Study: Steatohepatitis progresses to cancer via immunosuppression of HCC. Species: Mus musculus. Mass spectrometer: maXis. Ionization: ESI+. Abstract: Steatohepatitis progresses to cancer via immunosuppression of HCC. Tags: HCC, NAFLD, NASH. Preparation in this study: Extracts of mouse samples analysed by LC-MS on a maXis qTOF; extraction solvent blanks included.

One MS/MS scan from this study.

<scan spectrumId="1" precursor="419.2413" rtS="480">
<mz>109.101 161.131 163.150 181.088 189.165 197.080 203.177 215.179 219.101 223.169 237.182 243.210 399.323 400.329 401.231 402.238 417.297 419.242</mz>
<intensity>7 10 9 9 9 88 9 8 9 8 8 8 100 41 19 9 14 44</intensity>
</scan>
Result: The ion is C24H35O6+. A better scan would help confirm this.
